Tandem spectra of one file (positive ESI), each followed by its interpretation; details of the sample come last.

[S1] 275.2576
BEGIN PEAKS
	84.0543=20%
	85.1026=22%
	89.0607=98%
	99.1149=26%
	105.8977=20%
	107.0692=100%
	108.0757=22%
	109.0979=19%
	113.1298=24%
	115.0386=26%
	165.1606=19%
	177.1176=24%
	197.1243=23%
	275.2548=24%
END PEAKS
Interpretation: Likely formula C16H34O3 ([M+H]+, ion C16H35O3+). Some main peaks are unassigned, so the spectrum may be mixed. RT 5.8 min.

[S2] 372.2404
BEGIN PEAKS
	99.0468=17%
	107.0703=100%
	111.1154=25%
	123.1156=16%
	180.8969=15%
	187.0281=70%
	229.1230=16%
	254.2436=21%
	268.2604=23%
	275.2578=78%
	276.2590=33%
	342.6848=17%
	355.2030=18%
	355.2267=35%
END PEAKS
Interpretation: Tentative composition C16H38NO6S+. This scan alone may not settle the call. RT 5.9 min.

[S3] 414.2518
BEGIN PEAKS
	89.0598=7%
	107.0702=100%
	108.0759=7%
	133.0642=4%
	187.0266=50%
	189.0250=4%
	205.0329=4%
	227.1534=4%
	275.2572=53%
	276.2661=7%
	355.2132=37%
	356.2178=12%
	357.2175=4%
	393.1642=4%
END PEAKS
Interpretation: Likely formula C18H36O7S ([M+NH4]+, ion C18H40NO7S+). (p = 0.87). RT 5.9 min.
Possible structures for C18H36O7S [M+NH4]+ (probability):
  CCCCCCCCCCCCOCCOCCOS(=O)(=O)OC(C)=O (in silico): 0.16
  not listed: 0.84
Peak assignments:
  m/z 355.2132 C16H35O6S+
  m/z 275.2572 C16H35O3+
  m/z 187.0266 C4H11O6S+
  m/z 133.0642 C9H9O+
  m/z 107.0702 C4H11O3+
  m/z 89.0598 C4H9O2+

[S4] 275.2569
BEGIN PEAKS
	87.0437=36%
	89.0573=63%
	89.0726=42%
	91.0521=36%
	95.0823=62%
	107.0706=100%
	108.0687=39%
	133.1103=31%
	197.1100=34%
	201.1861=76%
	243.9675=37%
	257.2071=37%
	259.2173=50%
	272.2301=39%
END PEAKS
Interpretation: Fragments with one fitting formula: 107.0706 C4H11O3+. RT 5.9 min.

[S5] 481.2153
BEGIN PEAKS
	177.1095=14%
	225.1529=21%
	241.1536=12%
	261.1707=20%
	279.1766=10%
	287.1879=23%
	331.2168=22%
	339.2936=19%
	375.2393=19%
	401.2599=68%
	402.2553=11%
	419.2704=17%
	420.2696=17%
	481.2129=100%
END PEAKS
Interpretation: Mass differences fit SO3 to 401.2599. RT 6.0 min.

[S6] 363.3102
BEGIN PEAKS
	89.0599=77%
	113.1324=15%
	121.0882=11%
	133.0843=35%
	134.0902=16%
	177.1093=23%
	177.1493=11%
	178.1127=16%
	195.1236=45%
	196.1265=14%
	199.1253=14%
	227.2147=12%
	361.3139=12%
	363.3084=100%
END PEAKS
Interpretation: [M+H]+ of C20H42O5; a weak lead is 3,6,9,12-Tetraoxatetracosan-1-ol, CCCCCCCCCCCCOCCOCCOCCOCCO or something close to it. RT 6.1 min.

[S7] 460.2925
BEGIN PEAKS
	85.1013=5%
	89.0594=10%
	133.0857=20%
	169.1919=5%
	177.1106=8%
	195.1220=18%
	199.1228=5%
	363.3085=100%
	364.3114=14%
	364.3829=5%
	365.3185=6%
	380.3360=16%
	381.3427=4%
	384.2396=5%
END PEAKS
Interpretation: [M+NH4]+ of C20H42O8S; a weak lead is CCCCCCCCCCCCOCCOCCOCCOCCOS(=O)(=O)O or something close to it. Likely class: Organic sulfuric acids and derivatives. (p = 0.61). RT 6.1 min.
Possible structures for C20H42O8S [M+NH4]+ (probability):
  CCCCCCCCCCCCOCCOCCOCCOCCOS(=O)(=O)O: 0.61
  not listed: 0.39
Peak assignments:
  m/z 384.2396 C17H38NO6S+
  m/z 363.3085 C20H43O5+
  m/z 195.1220 C8H19O5+
  m/z 177.1106 C8H17O4+
  m/z 133.0857 C6H13O3+
  m/z 89.0594 C4H9O2+
  m/z 85.1013 C6H13+

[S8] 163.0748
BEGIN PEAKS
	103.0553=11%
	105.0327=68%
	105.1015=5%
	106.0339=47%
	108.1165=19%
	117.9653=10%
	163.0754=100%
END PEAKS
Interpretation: Ion formula C10H11O2+; adduct and structure open. This scan alone may not settle the call. RT 6.3 min.

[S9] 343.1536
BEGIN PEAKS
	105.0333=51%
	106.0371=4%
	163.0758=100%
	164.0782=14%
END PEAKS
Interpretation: [M+H]+ of C20H22O5; a weak lead is Di(propylene glycol) dibenzoate, CC(COCC(C)OC(=O)c1ccccc1)OC(=O)c1ccccc1 or something close to it. This scan alone may not settle the call. (p = 0.68). RT 6.3 min.
Possible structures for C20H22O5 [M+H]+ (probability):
  Di(propylene glycol) dibenzoate, CC(COCC(C)OC(=O)c1ccccc1)OC(=O)c1ccccc1: 0.49
  2-(2-benzoyloxypropoxy)propyl benzoate, CC(COC(=O)c1ccccc1)OCC(C)OC(=O)c1ccccc1: 0.07
  3-(3-benzoyloxypropoxy)propyl benzoate, O=C(OCCCOCCCOC(=O)c1ccccc1)c1ccccc1: 0.06
  not listed: 0.38
Peak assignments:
  m/z 163.0758 C10H11O2+
  m/z 105.0333 C7H5O+

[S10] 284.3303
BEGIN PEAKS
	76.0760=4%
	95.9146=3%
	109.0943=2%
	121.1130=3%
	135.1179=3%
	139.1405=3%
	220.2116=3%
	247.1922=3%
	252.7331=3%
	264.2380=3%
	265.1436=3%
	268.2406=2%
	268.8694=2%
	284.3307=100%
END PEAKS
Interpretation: Tentative composition C19H42N+. RT 6.4 min.

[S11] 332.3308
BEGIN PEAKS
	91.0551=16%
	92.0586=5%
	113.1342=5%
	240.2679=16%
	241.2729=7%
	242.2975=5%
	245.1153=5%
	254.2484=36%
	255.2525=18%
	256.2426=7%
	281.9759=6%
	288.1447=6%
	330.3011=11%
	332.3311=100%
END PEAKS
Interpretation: Tentative composition C23H42N+. RT 6.5 min.

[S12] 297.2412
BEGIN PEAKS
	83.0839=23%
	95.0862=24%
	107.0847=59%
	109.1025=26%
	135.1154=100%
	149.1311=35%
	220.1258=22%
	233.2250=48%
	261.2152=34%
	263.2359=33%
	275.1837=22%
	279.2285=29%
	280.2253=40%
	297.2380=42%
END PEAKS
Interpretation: Ion formula C18H33O3+; adduct and structure open. RT 6.7 min.

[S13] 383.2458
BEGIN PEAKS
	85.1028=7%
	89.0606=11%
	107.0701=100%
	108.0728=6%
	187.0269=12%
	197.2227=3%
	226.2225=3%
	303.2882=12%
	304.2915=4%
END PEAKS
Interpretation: Mass differences fit SO3 to 303.2882. Fragments with one fitting formula: 107.0701 C4H11O3+. RT 6.8 min.

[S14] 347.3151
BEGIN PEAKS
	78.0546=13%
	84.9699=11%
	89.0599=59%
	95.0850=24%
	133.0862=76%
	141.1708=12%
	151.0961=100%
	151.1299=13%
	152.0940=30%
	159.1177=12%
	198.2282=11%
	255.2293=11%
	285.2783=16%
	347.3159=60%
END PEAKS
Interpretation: Likely formula C20H42O4 ([M+H]+, ion C20H43O4+). (p = 0.81). RT 6.9 min.
Possible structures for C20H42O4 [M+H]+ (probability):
  2-[2-(2-tetradecoxyethoxy)ethoxy]ethanol, CCCCCCCCCCCCCCOCCOCCOCCO: 0.38
  1-[2-[2-(2-hexoxyethoxy)ethoxy]ethoxy]octane, CCCCCCCCOCCOCCOCCOCCCCCC: 0.04
  2-[2-(2-tetradecan-2-yloxyethoxy)ethoxy]ethanol, CCCCCCCCCCCCC(C)OCCOCCOCCO: 0.04
  not listed: 0.54
Peak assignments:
  m/z 347.3159 C20H43O4+ precursor
  m/z 285.2783 C18H37O2+
  m/z 151.0961 C6H15O4+
  m/z 95.0850 C7H11+

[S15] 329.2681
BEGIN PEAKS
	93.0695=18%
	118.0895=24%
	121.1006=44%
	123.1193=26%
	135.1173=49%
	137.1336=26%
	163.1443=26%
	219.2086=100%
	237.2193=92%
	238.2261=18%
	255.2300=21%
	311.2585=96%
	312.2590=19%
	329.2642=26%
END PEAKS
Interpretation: Likely the lipid MG 16:1 (C19H36O4, [M+H]+). (p = 0.80). RT 6.9 min.
Peak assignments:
  m/z 329.2642 C19H37O4+ precursor
  m/z 311.2585 C19H35O3+
  m/z 255.2300 C16H31O2+
  m/z 237.2193 C16H29O+
  m/z 219.2086 C16H27+
  m/z 135.1173 C10H15+
  m/z 121.1006 C9H13+
  m/z 93.0695 C7H9+

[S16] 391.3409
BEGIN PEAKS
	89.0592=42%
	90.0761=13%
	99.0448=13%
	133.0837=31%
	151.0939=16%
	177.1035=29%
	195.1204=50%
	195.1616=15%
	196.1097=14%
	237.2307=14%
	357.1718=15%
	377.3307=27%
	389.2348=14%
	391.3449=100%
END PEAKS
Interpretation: Fragments with one fitting formula: 99.0448 C5H7O2+, 89.0592 C4H9O2+. Possible markers: 89.0592 (polyethylene glycol unit). RT 6.9 min.

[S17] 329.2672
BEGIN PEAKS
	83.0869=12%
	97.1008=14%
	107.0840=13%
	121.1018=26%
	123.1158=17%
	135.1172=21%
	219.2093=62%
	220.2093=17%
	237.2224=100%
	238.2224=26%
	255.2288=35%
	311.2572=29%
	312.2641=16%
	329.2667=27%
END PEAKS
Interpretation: Ion formula C19H37O4+; adduct and structure open. RT 6.9 min.

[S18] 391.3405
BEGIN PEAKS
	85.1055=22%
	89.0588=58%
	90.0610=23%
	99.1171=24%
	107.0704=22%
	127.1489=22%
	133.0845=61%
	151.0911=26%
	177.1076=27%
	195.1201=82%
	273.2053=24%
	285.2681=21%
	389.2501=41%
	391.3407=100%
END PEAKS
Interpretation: Tentative composition C22H47O5+. Some main peaks are unassigned, so the spectrum may be mixed. RT 6.9 min.

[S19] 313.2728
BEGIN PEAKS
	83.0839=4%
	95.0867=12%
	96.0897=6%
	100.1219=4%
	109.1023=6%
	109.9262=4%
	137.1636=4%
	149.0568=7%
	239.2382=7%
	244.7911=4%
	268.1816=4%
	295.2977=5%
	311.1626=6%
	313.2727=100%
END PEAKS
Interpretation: Tentative composition C19H37O3+. The call may need more than this one scan. RT 7.4 min.

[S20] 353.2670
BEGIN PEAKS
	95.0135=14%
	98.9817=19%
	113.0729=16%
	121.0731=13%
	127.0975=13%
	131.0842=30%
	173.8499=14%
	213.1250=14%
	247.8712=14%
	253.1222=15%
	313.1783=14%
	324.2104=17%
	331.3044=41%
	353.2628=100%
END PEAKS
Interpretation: Tentative composition C19H38NaO4+. Another ion of the same compound would help confirm this. Some main peaks are unassigned, so the spectrum may be mixed. RT 7.4 min.

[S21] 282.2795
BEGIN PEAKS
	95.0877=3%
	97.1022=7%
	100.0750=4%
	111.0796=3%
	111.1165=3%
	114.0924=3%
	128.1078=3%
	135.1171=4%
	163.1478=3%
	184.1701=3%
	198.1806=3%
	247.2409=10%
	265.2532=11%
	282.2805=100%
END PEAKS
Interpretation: Likely formula C18H35NO ([M+H]+, ion C18H36NO+). Likely class: Fatty Acyls. (p = 0.85). RT 7.4 min.
Peak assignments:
  m/z 282.2805 C18H36NO+ precursor
  m/z 265.2532 C18H33O+
  m/z 247.2409 C18H31+
  m/z 184.1701 C11H22NO+
  m/z 135.1171 C10H15+
  m/z 111.1165 C8H15+
  m/z 111.0796 C7H11O+
  m/z 100.0750 C5H10NO+

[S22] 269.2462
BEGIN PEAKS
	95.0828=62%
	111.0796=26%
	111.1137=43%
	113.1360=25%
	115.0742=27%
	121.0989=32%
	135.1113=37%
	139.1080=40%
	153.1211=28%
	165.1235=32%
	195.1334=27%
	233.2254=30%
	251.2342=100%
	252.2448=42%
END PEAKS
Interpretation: Ion formula C17H33O2+; adduct and structure open. Some main peaks are unassigned, so the spectrum may be mixed. RT 7.6 min.

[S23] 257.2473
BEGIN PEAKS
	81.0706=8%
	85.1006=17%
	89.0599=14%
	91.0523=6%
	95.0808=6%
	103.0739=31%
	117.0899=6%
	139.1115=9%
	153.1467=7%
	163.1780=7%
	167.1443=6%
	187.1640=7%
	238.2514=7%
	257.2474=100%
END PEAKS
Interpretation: Ion formula C16H33O2+; adduct and structure open. RT 7.8 min.

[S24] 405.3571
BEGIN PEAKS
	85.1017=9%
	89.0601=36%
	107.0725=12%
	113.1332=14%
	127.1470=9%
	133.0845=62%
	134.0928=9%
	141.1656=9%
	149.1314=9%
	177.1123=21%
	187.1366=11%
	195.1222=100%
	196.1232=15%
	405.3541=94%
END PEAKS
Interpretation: Tentative composition C23H49O5+. Another ion of the same compound would help confirm this. (p = 0.54). RT 7.9 min.
Peak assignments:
  m/z 405.3541 C23H49O5+ precursor
  m/z 195.1222 C8H19O5+
  m/z 149.1314 C11H17+
  m/z 127.1470 C9H19+
  m/z 113.1332 C8H17+
  m/z 85.1017 C6H13+

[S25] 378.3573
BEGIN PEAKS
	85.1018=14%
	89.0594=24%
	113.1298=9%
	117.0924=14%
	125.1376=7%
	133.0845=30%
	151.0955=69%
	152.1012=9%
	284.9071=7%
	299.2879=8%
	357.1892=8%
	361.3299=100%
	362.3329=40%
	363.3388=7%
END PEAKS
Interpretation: Mass differences fit NH3 to 361.3299. Fragments with one fitting formula: 89.0594 C4H9O2+, 85.1018 C6H13+. Possible markers: 89.0594 (polyethylene glycol unit). RT 7.9 min.

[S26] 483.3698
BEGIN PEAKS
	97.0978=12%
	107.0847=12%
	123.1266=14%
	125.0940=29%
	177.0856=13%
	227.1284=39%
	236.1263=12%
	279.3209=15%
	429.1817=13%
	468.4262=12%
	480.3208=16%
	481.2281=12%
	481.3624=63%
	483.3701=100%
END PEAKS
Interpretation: Fragments with one fitting formula: 107.0847 C8H11+. RT 8.0 min.

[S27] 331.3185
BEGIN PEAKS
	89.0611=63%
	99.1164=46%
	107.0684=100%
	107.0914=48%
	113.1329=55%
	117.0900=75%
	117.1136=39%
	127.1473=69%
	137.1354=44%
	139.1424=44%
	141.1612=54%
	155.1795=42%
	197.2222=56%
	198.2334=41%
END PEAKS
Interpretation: Tentative composition C20H43O3+. This scan alone may not settle the call. Some main peaks are unassigned, so the spectrum may be mixed. RT 8.2 min.

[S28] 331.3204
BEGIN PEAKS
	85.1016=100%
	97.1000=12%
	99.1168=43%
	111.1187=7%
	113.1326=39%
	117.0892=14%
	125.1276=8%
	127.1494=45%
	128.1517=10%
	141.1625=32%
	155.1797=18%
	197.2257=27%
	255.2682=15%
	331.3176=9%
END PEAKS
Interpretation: Tentative composition C20H43O3+. Another ion of the same compound would help confirm this. (p = 0.89). RT 8.3 min.
Peak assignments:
  m/z 331.3176 C20H43O3+ precursor
  m/z 255.2682 C17H35O+
  m/z 197.2257 C14H29+
  m/z 155.1797 C11H23+
  m/z 141.1625 C10H21+
  m/z 113.1326 C8H17+
  m/z 99.1168 C7H15+
  m/z 97.1000 C7H13+
  m/z 85.1016 C6H13+

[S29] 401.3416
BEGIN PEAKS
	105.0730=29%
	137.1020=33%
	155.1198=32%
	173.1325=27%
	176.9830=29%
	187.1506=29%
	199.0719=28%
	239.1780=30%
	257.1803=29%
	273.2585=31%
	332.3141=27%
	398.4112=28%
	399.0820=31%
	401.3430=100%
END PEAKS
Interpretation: Ion formula C27H45O2+; adduct and structure open. This scan alone may not settle the call. Some main peaks are unassigned, so the spectrum may be mixed. RT 8.3 min.

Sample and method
Organism or sample type: Homo sapiens
Acquired on: maXis
Study design: Forensic study of skin chemistry from swabs of volunteers' hands (fingers and palm) and of their personal objects such as phones, keys and wallets. Samples come from many healthy volunteers, analysed by LC-MS/MS.
Material: skin swab, middle finger
Clinical group: healthy
Extract: ethanol-water (1:1)
Method: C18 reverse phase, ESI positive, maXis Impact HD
Data set: Forensic study, swabs of hands and objects, 80 volunteers.
